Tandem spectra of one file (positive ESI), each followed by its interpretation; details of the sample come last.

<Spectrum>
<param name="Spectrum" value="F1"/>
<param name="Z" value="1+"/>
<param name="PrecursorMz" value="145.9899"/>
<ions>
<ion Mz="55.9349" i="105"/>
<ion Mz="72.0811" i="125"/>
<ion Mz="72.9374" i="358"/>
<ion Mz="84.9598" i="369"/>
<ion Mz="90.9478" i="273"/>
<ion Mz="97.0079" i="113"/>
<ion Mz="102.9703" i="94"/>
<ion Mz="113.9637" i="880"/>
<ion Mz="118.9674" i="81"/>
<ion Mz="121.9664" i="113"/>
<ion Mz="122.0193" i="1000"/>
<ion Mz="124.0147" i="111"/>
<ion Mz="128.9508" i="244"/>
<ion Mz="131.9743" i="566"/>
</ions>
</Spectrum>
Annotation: Reads as inorganic or metal-containing ion. (p = 0.80). Retention 0.3 min.

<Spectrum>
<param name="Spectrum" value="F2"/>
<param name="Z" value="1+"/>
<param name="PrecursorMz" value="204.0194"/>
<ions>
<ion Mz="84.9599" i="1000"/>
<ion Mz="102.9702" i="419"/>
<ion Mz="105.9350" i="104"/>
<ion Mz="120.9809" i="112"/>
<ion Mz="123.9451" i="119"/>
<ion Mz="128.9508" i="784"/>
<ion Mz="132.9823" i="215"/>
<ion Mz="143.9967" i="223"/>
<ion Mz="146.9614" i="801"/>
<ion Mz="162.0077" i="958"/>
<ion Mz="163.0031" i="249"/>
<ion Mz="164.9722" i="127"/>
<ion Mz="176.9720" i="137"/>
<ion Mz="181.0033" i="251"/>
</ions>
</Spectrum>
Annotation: Reads as inorganic or metal-containing ion. (p = 0.80). Retention 0.3 min.

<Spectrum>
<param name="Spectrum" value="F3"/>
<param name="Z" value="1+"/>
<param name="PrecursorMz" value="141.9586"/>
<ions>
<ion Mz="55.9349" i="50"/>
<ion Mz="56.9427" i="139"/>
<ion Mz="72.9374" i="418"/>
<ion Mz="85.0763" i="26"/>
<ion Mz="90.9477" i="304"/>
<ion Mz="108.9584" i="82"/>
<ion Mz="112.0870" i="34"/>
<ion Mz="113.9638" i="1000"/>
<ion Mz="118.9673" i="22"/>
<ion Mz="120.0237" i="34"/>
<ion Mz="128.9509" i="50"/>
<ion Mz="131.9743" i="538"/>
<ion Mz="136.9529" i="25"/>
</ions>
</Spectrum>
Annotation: Reads as inorganic or metal-containing ion. (p = 0.80). Retention 0.3 min.

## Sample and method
Species: Rattus norvegicus
Instrument: maXis
Sample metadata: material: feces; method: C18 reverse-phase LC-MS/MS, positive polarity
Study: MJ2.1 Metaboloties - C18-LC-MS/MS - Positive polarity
